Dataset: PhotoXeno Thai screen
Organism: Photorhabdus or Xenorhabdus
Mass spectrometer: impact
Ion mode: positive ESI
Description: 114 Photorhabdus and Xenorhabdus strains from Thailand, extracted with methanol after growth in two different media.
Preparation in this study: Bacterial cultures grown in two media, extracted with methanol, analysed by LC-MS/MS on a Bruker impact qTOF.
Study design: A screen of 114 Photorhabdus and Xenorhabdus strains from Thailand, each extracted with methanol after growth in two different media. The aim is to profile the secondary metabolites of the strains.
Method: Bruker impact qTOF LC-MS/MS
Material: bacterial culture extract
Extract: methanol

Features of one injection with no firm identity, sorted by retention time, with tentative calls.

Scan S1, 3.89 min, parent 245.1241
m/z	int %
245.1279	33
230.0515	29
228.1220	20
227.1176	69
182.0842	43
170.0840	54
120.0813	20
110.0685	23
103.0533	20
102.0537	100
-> By mass alone: 102.0537 C4H8NO2+. Candidate ion formulas, none certain: C14H17N2O2+ (82% of fragment height). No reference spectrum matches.

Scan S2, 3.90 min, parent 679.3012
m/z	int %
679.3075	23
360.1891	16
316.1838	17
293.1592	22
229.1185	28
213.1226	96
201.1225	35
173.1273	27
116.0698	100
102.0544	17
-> Ion formula probably C32H44N6NaO9+. Another ion of the same compound would help confirm this.

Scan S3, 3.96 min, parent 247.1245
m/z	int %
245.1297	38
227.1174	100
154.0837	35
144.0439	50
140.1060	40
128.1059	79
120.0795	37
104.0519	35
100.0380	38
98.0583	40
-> Losses from the precursor: HF to 227.1174. Formula: undetermined. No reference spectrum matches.

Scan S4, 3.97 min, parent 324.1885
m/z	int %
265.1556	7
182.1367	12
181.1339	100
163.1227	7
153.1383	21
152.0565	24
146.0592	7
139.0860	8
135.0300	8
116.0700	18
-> Ion formula probably C16H26N3O4+. A better scan would help confirm this.

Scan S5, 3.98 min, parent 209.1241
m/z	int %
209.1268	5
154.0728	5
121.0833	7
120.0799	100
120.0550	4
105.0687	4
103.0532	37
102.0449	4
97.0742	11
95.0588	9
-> Ion formula probably C11H17N2O2+.

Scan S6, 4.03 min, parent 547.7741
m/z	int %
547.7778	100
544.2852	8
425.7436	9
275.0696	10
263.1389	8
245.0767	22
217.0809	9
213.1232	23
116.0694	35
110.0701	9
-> By mass alone: 116.0694 C5H10NO2+. Formula: undetermined. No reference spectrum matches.

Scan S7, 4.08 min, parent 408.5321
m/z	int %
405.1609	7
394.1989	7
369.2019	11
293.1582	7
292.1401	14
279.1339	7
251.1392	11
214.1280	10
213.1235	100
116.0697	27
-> By mass alone: 116.0697 C5H10NO2+. Formula: undetermined. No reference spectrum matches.

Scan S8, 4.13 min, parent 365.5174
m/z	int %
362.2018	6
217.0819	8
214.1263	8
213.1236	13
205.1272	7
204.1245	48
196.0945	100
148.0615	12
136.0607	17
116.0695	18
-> By mass alone: 116.0695 C5H10NO2+. Formula: undetermined. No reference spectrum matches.

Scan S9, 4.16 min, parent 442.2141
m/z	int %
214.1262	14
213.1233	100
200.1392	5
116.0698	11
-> Ion formula probably C20H32N3O8+. Another ion of the same compound would help confirm this.

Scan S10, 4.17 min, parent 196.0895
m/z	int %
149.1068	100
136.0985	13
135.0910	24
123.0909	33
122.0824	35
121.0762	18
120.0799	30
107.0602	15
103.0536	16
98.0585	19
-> Candidate ion formulas, none certain: C9H14N3S+ (63% of fragment height). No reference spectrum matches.

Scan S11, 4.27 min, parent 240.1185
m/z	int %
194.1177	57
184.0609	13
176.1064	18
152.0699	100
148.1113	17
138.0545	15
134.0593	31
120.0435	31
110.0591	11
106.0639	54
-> Ion C12H18NO4+, likely [M+H]+ of C12H17NO4; structure open. A better scan would help confirm this.
Possible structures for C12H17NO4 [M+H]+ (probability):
- CC1=C(C(=O)O)C(C(C)C)C(C(=O)O)=C(C)N1 (13%)
- CCCC1C(C(=O)O)=C(C)NC(C)=C1C(=O)O (8%)
- not listed (79%)

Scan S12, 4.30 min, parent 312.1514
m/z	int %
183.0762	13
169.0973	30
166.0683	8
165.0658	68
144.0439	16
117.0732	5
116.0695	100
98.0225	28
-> Ion C14H22N3O5+, likely [M+H]+ of C14H21N3O5; structure open. Class: Carboxylic acids and derivatives.

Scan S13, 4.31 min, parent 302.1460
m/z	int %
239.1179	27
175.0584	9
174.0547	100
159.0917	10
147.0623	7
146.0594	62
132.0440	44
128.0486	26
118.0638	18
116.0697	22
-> [M+H]+ of C16H19N3O3; a weak lead is trp-pro, NC(Cc1c[nH]c2ccccc12)C(=O)N1CCCC1C(=O)O or something close to it. A better scan would help confirm this.
Possible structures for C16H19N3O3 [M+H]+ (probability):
- trp-pro, NC(Cc1c[nH]c2ccccc12)C(=O)N1CCCC1C(=O)O (60%)
- not listed (40%)

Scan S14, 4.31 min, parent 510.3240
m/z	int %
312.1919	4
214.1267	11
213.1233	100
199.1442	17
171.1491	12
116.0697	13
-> [M+H]+ of C25H43N5O6; probably CC(C)C(N)C(=O)NC(C(=O)NC(C(=O)N1CCCC1C(=O)N1CCCC1C(=O)O)C(C)C)C(C)C or a near isomer. Class: Polypeptides.
Possible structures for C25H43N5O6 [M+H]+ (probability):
- CC(C)C(N)C(=O)NC(C(=O)NC(C(=O)N1CCCC1C(=O)N1CCCC1C(=O)O)C(C)C)C(C)C (78%)
- not listed (22%)

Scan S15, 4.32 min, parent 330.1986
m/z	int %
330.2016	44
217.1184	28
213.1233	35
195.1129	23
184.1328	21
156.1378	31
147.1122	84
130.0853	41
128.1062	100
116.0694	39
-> By mass alone: 116.0694 C5H10NO2+. Candidate ion formulas, none certain: C15H28N3O5+ (95% of fragment height). The first would be C15H27N3O5 as [M+H]+. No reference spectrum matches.

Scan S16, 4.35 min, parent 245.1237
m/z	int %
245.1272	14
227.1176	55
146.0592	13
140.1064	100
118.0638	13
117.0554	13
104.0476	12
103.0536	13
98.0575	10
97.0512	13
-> Ion C14H17N2O2+, likely [M+H]+ of C14H16N2O2; structure open.

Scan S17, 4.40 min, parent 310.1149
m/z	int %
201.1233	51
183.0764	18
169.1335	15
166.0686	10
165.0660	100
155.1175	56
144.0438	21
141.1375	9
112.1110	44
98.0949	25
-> By mass alone: 141.1375 C8H17N2+, 112.1110 C7H14N+, 98.0949 C6H12N+. Formula: undetermined. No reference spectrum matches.

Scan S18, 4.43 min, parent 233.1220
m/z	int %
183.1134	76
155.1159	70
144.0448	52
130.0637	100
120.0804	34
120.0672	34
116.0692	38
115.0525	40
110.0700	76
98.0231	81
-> Ion formula probably C11H18N2NaO2+. Another ion of the same compound would help confirm this.

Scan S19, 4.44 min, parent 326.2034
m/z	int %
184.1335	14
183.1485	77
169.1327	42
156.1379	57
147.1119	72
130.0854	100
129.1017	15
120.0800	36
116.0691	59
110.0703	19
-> Ion formula probably C16H28N3O4+. A better scan would help confirm this.

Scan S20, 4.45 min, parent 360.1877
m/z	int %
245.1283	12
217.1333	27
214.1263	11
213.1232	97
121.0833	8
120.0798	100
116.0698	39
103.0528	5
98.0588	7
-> [M+H]+ of C19H25N3O4; probably Phe-Pro-Pro, NC(Cc1ccccc1)C(=O)N1CCCC1C(=O)N1CCCC1C(=O)O or a near isomer. Class: Polypeptides.
Possible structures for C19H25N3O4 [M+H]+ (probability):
- Phe-Pro-Pro, NC(Cc1ccccc1)C(=O)N1CCCC1C(=O)N1CCCC1C(=O)O (76%)
- not listed (24%)

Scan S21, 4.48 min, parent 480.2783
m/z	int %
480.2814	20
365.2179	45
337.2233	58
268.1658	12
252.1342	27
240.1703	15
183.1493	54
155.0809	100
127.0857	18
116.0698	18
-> [M+H]+ of C23H37N5O6; a weak lead is CCC(C)C(NC(=O)C1CCCN1C(=O)CNC(=O)C1CCCN1)C(=O)N1CCCC1C(=O)O or something close to it. Class: Polypeptides.
Possible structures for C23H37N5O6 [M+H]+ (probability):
- CCC(C)C(NC(=O)C1CCCN1C(=O)CNC(=O)C1CCCN1)C(=O)N1CCCC1C(=O)O (56%)
- CC(C)CC(NC(=O)C1CCCN1C(=O)CNC(=O)C1CCCN1)C(=O)N1CCCC1C(=O)O (in silico) (3%)
- not listed (41%)

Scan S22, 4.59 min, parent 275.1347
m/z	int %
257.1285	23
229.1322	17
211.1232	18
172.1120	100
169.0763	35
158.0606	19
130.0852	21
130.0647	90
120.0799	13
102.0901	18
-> Candidate ion formulas, none certain: C15H19N2O3+ (90% of fragment height). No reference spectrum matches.

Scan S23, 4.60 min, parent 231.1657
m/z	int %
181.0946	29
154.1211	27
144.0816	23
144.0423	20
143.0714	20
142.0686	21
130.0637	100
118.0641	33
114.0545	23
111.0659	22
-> Formula: undetermined. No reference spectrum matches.

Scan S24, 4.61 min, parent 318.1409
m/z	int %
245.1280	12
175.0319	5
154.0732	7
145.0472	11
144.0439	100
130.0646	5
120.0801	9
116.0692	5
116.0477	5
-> Ion formula probably C16H20N3O4+.

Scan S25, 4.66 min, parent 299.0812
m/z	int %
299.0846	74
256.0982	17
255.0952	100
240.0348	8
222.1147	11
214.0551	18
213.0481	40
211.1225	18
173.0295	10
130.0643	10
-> Ion formula probably C16H15N2O2S+.

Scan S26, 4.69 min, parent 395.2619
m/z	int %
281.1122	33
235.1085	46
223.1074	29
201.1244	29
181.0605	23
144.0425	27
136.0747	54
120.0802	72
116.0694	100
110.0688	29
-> By mass alone: 116.0694 C5H10NO2+. Candidate ion formulas, none certain: C20H35N4O4+ (95% of fragment height). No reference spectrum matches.

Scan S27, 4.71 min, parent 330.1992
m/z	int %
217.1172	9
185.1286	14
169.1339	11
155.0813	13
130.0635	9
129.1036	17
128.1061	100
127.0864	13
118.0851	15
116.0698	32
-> Ion formula probably C15H28N3O5+.

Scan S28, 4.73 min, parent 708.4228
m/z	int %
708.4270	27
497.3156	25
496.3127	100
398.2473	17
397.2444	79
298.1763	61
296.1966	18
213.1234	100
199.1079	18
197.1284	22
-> [M+H]+ of C34H57N7O9; probably CC(C)C(NC(=O)C(NC(=O)C1CCCN1C(=O)C(N)C(C)O)C(C)C)C(=O)NC(C(=O)N1CCCC1C(=O)N1CCCC1C(=O)O)C(C)C or a near isomer. Class: Polypeptides.
Possible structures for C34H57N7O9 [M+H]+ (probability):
- CC(C)C(NC(=O)C(NC(=O)C1CCCN1C(=O)C(N)C(C)O)C(C)C)C(=O)NC(C(=O)N1CCCC1C(=O)N1CCCC1C(=O)O)C(C)C (79%)
- not listed (21%)

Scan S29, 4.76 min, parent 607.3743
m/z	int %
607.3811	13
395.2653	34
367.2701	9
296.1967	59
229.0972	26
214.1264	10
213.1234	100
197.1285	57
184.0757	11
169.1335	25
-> [M+H]+ of C30H50N6O7; a weak lead is CC(C)C(NC(=O)C1CCCN1)C(=O)NC(C(=O)NC(C(=O)N1CCCC1C(=O)N1CCCC1C(=O)O)C(C)C)C(C)C or something close to it. Class: Polypeptides.
Possible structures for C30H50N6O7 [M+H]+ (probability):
- CC(C)C(NC(=O)C1CCCN1)C(=O)NC(C(=O)NC(C(=O)N1CCCC1C(=O)N1CCCC1C(=O)O)C(C)C)C(C)C (63%)
- CC(C)C(N)C(=O)N1CCCC1C(=O)NC(C(=O)NC(C(=O)N1CCCC1C(=O)N1CCCC1C(=O)O)C(C)C)C(C)C (in silico) (4%)
- not listed (33%)

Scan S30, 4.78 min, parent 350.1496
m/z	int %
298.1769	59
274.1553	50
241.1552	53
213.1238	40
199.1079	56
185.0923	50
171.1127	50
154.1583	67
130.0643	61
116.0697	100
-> By mass alone: 154.1583 C10H20N+, 116.0697 C5H10NO2+. Candidate ion formulas, none certain: C17H24N3O3S+ (90% of fragment height). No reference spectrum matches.

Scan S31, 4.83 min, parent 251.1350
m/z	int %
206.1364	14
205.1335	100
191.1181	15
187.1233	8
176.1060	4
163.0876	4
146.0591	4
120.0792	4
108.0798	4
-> Candidate ion formulas, none certain: C13H19N2O3+ (89% of fragment height). The first would be C13H18N2O3 as [M+H]+. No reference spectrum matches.

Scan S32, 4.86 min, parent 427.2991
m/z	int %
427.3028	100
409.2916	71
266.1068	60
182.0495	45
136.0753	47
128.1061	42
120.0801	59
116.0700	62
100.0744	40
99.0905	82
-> Losses from the precursor: H2O to 409.2916. [M+H]+ of C20H38N6O4; a weak lead is leupeptin, CC(=O)NC(CC(C)C)C(=O)NC(CC(C)C)C(=O)NC(C=O)CCCNC(=N)N or something close to it.
Possible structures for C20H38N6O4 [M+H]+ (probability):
- leupeptin, CC(=O)NC(CC(C)C)C(=O)NC(CC(C)C)C(=O)NC(C=O)CCCNC(=N)N (15%)
- CCC(C)C(NC(=O)C(CC(C)C)NC(C)=O)C(=O)NC1CCCN(C(=N)N)C1O (4%)
- not listed (81%)

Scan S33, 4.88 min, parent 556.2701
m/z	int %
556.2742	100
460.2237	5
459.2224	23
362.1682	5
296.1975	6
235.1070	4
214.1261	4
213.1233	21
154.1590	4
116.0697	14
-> Ion C26H39N5NaO7+, likely [M+Na]+ of C26H39N5O7; structure open.

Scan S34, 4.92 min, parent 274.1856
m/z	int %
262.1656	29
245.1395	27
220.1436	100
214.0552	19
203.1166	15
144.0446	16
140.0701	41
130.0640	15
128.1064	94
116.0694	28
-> By mass alone: 116.0694 C5H10NO2+. Formula: undetermined. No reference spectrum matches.
